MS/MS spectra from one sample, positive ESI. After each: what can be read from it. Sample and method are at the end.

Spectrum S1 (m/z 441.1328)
data = {108.0446: 3, 144.9931: (8, "C3H6NaO3S+"), 146.9888: 5, 210.0792: 4, 226.0690: 8, 232.0614: 100, 233.0643: 14, 234.0566: 79, 240.0842: 41, 323.0109: 4}
Tentative composition C14H30N2NaO8S2+. Likely class: Oxazinanes. Eluted at 1.6 min.

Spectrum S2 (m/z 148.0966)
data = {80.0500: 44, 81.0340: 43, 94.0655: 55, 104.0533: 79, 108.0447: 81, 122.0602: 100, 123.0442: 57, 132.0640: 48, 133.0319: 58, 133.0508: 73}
Tentative composition C6H14NO3+. Some main peaks are unassigned, so the spectrum may be mixed. Eluted at 1.8 min.

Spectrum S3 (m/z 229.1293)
data = {70.0658: (51, "C4H8N+ (C5H9N3O3 lost)"), 84.0814: (26, "C5H10N+ (C4H7N3O3 lost)"), 100.0761: (15, "C5H10NO+ (C4H7N3O2 lost)"), 112.0872: (13, "C5H10N3+ (C4H7NO3 lost)"), 127.0868: (9, "C6H11N2O+ (C3H6N2O2 lost)"), 128.0708: (38, "C6H10NO2+ (C3H7N3O lost)"), 170.0808: (17, "C8H12NO3+ (CH5N3 lost)"), 170.0928: (16, "C7H12N3O2+ (C2H5NO lost)"), 212.1030: (38, "C9H14N3O3+ (NH3 lost)"), 229.1297: (100, "C9H17N4O3+ (precursor)")}
C9H17N4O3+; most likely C9H16N4O3 as [M+H]+. No structure assigned. Likely class: Carboxylic acids and derivatives. Eluted at 1.3 min.

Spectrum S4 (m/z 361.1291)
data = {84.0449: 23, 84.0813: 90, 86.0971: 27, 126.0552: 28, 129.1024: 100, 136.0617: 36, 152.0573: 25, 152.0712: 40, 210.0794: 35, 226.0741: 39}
Small ions: 152.0712 C8H10NO2+, 136.0617 C5H6N5+, 129.1024 C6H13N2O+, 126.0552 C6H8NO2+, 84.0813 C5H10N+, 84.0449 C4H6NO+. Tentative formulas, best first: C20H17N4O3+ (68% of fragment height). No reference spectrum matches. Eluted at 1.7 min.

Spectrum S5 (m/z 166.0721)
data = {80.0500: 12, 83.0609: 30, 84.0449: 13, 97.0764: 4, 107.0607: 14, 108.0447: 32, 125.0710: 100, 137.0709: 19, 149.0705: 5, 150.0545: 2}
Tentative composition C6H8N5O+. This scan alone may not settle the call. Eluted at 1.7 min.

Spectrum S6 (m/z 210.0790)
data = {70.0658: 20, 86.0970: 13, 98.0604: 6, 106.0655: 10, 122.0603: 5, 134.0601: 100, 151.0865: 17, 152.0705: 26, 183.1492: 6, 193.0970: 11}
Tentative composition C7H16NO4S+. This scan alone may not settle the call. Eluted at 1.8 min.

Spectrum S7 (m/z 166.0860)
data = {70.0658: (22, "C4H8N+ (C5H4O2 lost)"), 79.0218: 15, 107.0608: 36, 120.0810: (100, "C8H10N+ (CH2O2 lost)"), 121.0650: (46, "C8H9O+ (CH3NO lost)"), 124.0500: 39, 124.0872: 14, 142.0613: 20, 148.0757: (15, "C9H10NO+ (H2O lost)"), 149.0457: 24}
C9H12NO2+; most likely C9H11NO2 as [M+H]+. No structure assigned. Eluted at 1.5 min.

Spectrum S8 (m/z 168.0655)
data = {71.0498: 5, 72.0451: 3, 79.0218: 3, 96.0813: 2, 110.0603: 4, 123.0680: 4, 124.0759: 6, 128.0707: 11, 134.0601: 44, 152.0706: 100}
Ion formula C8H10NO3+; adduct and structure open. Possibly formed in the source. Eluted at 1.5 min.

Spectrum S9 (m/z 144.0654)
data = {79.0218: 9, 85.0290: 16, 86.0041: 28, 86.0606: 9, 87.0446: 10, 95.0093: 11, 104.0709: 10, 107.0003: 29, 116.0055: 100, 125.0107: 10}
Ion formula C6H10NO3+; adduct and structure open. Some main peaks are unassigned, so the spectrum may be mixed. Eluted at 1.4 min.

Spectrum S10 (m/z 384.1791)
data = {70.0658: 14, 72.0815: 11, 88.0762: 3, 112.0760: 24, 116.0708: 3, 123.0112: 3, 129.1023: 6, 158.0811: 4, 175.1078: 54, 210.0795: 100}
Small ions: 129.1023 C6H13N2O+, 112.0760 C6H10NO+. Tentative formulas, best first: C14H30N3O7S+ (82% of fragment height). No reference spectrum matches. Eluted at 1.2 min.

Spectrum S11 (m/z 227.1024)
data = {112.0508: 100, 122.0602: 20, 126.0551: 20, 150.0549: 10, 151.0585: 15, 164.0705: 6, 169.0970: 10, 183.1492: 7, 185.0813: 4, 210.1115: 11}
Tentative composition C10H15N2O4+. Eluted at 1.2 min.

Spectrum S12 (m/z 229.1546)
data = {70.0656: (100, "C4H8N+ (C7H13NO3 lost)"), 84.0811: (59, "C5H10N+ (C6H11NO3 lost)"), 100.0758: (35, "C5H10NO+ (C6H11NO2 lost)"), 112.0869: 18, 127.0864: (14, "C6H11N2O+ (C5H10O2 lost)"), 128.0703: (86, "C6H10NO2+ (C5H11NO lost)"), 158.0920: 13, 170.0804: (27, "C8H12NO3+ (C3H9N lost)"), 170.0922: 18, 212.1023: 41}
C11H21N2O3+; most likely C11H20N2O3 as [M+H]+. No structure assigned. Likely class: Carboxylic acids and derivatives. Eluted at 1.7 min.

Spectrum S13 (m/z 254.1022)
data = {96.0449: (26, "C5H6NO+ (C7H10O4 lost)"), 98.0605: (22, "C5H8NO+ (C7H8O4 lost)"), 110.0604: (60, "C6H8NO+ (C6H8O4 lost)"), 111.0636: 30, 114.0553: (41, "C5H8NO2+ (C7H8O3 lost)"), 128.0708: (100, "C6H10NO2+ (C6H6O3 lost)"), 135.0531: 12, 146.0812: (71, "C6H12NO3+ (C6H4O2 lost)"), 195.0744: 12, 237.0860: 22}
C12H16NO5+; most likely C12H15NO5 as [M+H]+. No structure assigned. Eluted at 1.9 min.

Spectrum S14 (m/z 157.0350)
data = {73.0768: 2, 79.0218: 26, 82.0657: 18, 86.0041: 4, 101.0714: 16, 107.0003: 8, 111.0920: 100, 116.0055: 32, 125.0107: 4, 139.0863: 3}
Ion formula C4H13O2S2+; adduct and structure open. This scan alone may not settle the call. Eluted at 1.3 min.

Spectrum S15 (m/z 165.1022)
data = {91.0547: (4, "C7H7+ (C2H6N2O lost)"), 95.0496: (20, "C6H7O+ (C3H6N2 lost)"), 95.0600: (3, "C5H7N2+ (C4H6O lost)"), 119.0493: (18, "C8H7O+ (CH6N2 lost)"), 123.0442: 40, 123.0551: (6, "C6H7N2O+ (C3H6 lost)"), 137.1072: (5, "C8H13N2+ (CO lost)"), 147.0440: 7, 147.0914: (2, "C9H11N2+ (H2O lost)"), 165.1021: (100, "C9H13N2O+ (precursor)")}
Ion formula C9H13N2O+; adduct and structure open. Eluted at 1.9 min.

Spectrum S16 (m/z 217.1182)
data = {70.0658: (12, "C4H8N+ (C5H9NO4 lost)"), 74.0607: (6, "C3H8NO+ (C6H9NO3 lost)"), 84.0450: (33, "C4H6NO+ (C5H11NO3 lost)"), 88.0762: (100, "C4H10NO+ (C5H7NO3 lost)"), 116.0708: (18, "C5H10NO2+ (C4H7NO2 lost)"), 130.0500: (9, "C5H8NO3+ (C4H9NO lost)"), 158.0711: 11, 171.1127: (7, "C8H15N2O2+ (CH2O2 lost)"), 200.0917: (86, "C9H14NO4+ (NH3 lost)"), 217.1194: (18, "C9H17N2O4+ (precursor)")}
[M+H]+ of C9H16N2O4; best candidate, uncertain: 2-amino-5-morpholin-4-yl-5-oxopentanoic acid, NC(CCC(=O)N1CCOCC1)C(=O)O. Likely class: Carboxylic acids and derivatives. Eluted at 1.3 min.
Structure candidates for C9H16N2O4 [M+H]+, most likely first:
  2-amino-5-morpholin-4-yl-5-oxopentanoic acid, NC(CCC(=O)N1CCOCC1)C(=O)O, p=0.64
  other, p=0.36

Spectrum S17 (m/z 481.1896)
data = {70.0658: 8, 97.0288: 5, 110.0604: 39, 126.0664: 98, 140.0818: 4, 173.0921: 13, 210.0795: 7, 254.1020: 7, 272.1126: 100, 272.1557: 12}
Small ions: 173.0921 C7H13N2O3+, 126.0664 C5H8N3O+, 110.0604 C6H8NO+. No formula scored well. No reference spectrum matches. Eluted at 1.3 min.

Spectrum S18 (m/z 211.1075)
data = {79.0548: 1, 106.0654: (10, "C7H8N+ (C3H7NO3 lost)"), 122.0601: (4, "C7H8NO+ (C3H7NO2 lost)"), 134.0600: (100, "C8H8NO+ (C2H7NO2 lost)"), 140.0705: 2, 151.0865: (11, "C8H11N2O+ (C2H4O2 lost)"), 152.0704: (21, "C8H10NO2+ (C2H5NO lost)"), 169.0971: 1, 193.0970: (7, "C10H13N2O2+ (H2O lost)"), 211.1077: (17, "C10H15N2O3+ (precursor)")}
Tentatively CC(=O)NCc1c(CO)cnc(C)c1O or a related isomer (C10H14N2O3, [M+H]+). Eluted at 1.7 min.
Structure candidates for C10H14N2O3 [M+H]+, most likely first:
  CC(=O)NCc1c(CO)cnc(C)c1O, p=0.36
  CC(=O)NCc1c(C)cc(C)n(O)c1=O, p=0.04
  CC(=O)OCc1cnc(C)c(O)c1CN, p=0.04
  other, p=0.56

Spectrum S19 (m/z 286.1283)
data = {70.0658: (10, "C4H8N+"), 97.0288: (13, "C5H5O2+ (C8H15NO4 lost)"), 110.0604: (100, "C6H8NO+ (C7H12O5 lost)"), 111.0637: 40, 112.0658: 19, 134.0125: 9, 200.0231: 24, 224.0231: 9, 242.0335: 12, 256.1075: 19}
Tentative composition C13H20NO6+. Eluted at 1.9 min.

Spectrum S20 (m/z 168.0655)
data = {71.0499: (28, "C4H7O+ (C4H3NO2 lost)"), 72.0451: (17, "C3H6NO+ (C5H4O2 lost)"), 82.0658: (15, "C5H8N+ (C3H2O3 lost)"), 84.0450: (15, "C4H6NO+ (C4H4O2 lost)"), 110.0604: (50, "C6H8NO+ (C2H2O2 lost)"), 111.0443: (18, "C6H7O2+ (C2H3NO lost)"), 124.0759: (23, "C7H10NO+ (CO2 lost)"), 128.0707: 81, 134.0602: 30, 152.0708: 100}
Ion formula C8H10NO3+; adduct and structure open. Eluted at 1.9 min.

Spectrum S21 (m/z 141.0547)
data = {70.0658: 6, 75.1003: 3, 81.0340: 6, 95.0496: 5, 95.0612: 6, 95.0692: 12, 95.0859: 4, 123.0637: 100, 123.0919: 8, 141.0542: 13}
Ion formula C7H9O3+; adduct and structure open. This scan alone may not settle the call. Some main peaks are unassigned, so the spectrum may be mixed. Eluted at 1.7 min.

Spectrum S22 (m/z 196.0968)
data = {85.0765: 100, 98.0604: (21, "C5H8NO+ (C5H6O2 lost)"), 114.0916: (60, "C6H12NO+ (C4H2O2 lost)"), 121.0650: (35, "C8H9O+ (C2H5NO2 lost)"), 126.0551: (21, "C6H8NO2+ (C4H6O lost)"), 138.0551: (47, "C7H8NO2+ (C3H6O lost)"), 138.0746: 27, 152.0706: (78, "C8H10NO2+ (C2H4O lost)"), 156.0654: (46, "C7H10NO3+ (C3H4 lost)"), 168.0653: (21, "C8H10NO3+ (C2H4 lost)")}
Ion formula C10H14NO3+; adduct and structure open. Eluted at 1.8 min.

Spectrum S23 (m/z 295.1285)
data = {84.0450: (42, "C4H6NO+"), 109.0764: (61, "C6H9N2+ (C8H10O5 lost)"), 110.0798: 22, 119.0607: (69, "C7H7N2+ (C7H12O5 lost)"), 121.0763: (21, "C7H9N2+ (C7H10O5 lost)"), 126.0551: (48, "C6H8NO2+ (C8H11NO3 lost)"), 136.0869: 26, 263.1034: (22, "C13H15N2O4+ (CH4O lost)"), 277.1187: (21, "C14H17N2O4+ (H2O lost)"), 295.1293: (100, "C14H19N2O5+ (precursor)")}
Tentative composition C14H19N2O5+. Eluted at 1.8 min.

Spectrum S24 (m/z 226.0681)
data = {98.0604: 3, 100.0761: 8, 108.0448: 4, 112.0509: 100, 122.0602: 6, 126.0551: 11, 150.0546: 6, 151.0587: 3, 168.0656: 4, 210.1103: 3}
Small ions: 126.0551 C6H8NO2+, 100.0761 C5H10NO+. No formula scored well. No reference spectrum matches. Eluted at 1.5 min.

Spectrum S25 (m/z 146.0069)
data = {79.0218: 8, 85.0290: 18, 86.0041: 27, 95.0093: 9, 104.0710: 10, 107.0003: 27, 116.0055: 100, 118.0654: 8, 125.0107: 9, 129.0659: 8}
No formula scored well. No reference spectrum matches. Eluted at 1.4 min.

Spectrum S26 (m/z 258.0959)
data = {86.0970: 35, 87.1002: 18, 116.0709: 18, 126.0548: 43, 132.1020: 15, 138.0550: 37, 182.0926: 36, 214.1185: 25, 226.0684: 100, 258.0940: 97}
Mass differences fit C5H8O4 to 126.0548. Small ions: 138.0550 C7H8NO2+, 132.1020 C6H14NO2+, 126.0548 C6H8NO2+, 116.0709 C5H10NO2+, 86.0970 C5H12N+. No formula scored well. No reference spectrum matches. Eluted at 1.8 min.

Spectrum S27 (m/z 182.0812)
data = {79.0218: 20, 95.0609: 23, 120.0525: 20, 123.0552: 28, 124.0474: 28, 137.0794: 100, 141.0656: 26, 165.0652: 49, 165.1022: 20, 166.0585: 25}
Ion formula C9H12NO3+; adduct and structure open. This scan alone may not settle the call. Some main peaks are unassigned, so the spectrum may be mixed. Eluted at 1.6 min.

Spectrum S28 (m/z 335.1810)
data = {84.0450: (46, "C4H6NO+"), 86.0970: (100, "C5H12N+"), 87.1002: 24, 126.0552: (99, "C6H8NO2+"), 127.0586: 25, 128.0604: 21, 132.1020: (74, "C6H14NO2+"), 186.0760: (31, "C8H12NO4+ (C6H15NO3 lost)"), 187.0793: 25, 188.0811: 40}
Tentative composition C14H27N2O7+. This ion alone may not settle the call. Eluted at 1.9 min.

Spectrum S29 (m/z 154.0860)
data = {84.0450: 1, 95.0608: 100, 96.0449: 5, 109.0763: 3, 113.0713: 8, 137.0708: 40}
Tentative composition C8H12NO2+. This scan alone may not settle the call. Some main peaks are unassigned, so the spectrum may be mixed. Eluted at 1.3 min.

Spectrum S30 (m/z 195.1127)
data = {70.0658: (29, "C4H8N+ (C6H7NO2 lost)"), 72.0815: (34, "C4H10N+ (C6H5NO2 lost)"), 110.0604: (30, "C6H8NO+ (C4H7NO lost)"), 126.0552: (44, "C6H8NO2+ (C4H7N lost)"), 133.0761: (40, "C8H9N2+ (C2H6O2 lost)"), 137.0709: (79, "C7H9N2O+ (C3H6O lost)"), 138.0551: (46, "C7H8NO2+ (C3H7N lost)"), 152.0706: (21, "C8H10NO2+ (C2H5N lost)"), 169.1334: 21, 179.0810: (100, "C9H11N2O2+ (CH4 lost)")}
C10H15N2O2+; most likely C10H14N2O2 as [M+H]+. No structure assigned. Eluted at 1.8 min.
Structure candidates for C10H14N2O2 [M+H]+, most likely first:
  2,5-bis(dimethylamino)cyclohexa-2,5-diene-1,4-dione, CN(C)C1=CC(=O)C(N(C)C)=CC1=O, p=0.14
  other, p=0.86

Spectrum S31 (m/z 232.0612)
data = {72.0451: (46, "C3H6NO+ (C4H9NaO3S lost)"), 84.0450: (44, "C4H6NO+ (C3H9NaO3S lost)"), 96.0449: (33, "C5H6NO+ (C2H9NaO3S lost)"), 126.0551: (100, "C6H8NO2+ (CH7NaO2S lost)"), 144.0657: (79, "C6H10NO3+ (CH5NaOS lost)"), 173.9854: 49, 174.0081: 89, 188.1281: 57, 192.0177: 57, 216.0871: 61}
Likely 3[N-Morpholino]propane sulfonic acid, O=S(=O)(O)CCCN1CCOCC1 (C7H15NO4S, [M+Na]+). This scan alone may not settle the call. Eluted at 1.7 min.
Structure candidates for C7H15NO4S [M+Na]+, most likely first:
  3[N-Morpholino]propane sulfonic acid, O=S(=O)(O)CCCN1CCOCC1, p=0.81
  other, p=0.19

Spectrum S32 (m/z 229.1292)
data = {70.0658: (54, "C4H8N+ (C5H9N3O3 lost)"), 84.0813: (29, "C5H10N+ (C4H7N3O3 lost)"), 100.0760: (16, "C5H10NO+ (C4H7N3O2 lost)"), 112.0871: (14, "C5H10N3+ (C4H7NO3 lost)"), 127.0866: (9, "C6H11N2O+ (C3H6N2O2 lost)"), 128.0706: (46, "C6H10NO2+ (C3H7N3O lost)"), 170.0807: (19, "C8H12NO3+ (CH5N3 lost)"), 170.0926: (15, "C7H12N3O2+ (C2H5NO lost)"), 212.1027: (39, "C9H14N3O3+ (NH3 lost)"), 229.1293: (100, "C9H17N4O3+ (precursor)")}
C9H17N4O3+; most likely C9H16N4O3 as [M+H]+. No structure assigned. Likely class: Carboxylic acids and derivatives. Eluted at 1.7 min.

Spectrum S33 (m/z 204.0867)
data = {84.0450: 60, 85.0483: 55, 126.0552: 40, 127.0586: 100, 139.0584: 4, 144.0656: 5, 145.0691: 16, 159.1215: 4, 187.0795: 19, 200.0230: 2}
Ion formula C8H14NO5+; adduct and structure open. Eluted at 1.9 min.

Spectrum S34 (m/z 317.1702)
data = {84.0449: (61, "C4H6NO+"), 86.0969: (64, "C5H12N+"), 108.0447: (7, "C6H6NO+"), 126.0551: (100, "C6H8NO2+ (C8H17NO4 lost)"), 132.1020: (52, "C6H14NO2+ (C8H11NO4 lost)"), 186.0759: (7, "C8H12NO4+ (C6H13NO2 lost)"), 190.9874: 6, 238.9872: 5, 239.1387: (6, "C12H19N2O3+ (C2H6O3 lost)"), 256.9978: 7}
C14H25N2O6+; most likely C14H24N2O6 as [M+H]+. No structure assigned. Eluted at 1.8 min.

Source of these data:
Mass spectrometer: Q Exactive
Sample: run type: medium control; medium: YMS; extract: methanol
Data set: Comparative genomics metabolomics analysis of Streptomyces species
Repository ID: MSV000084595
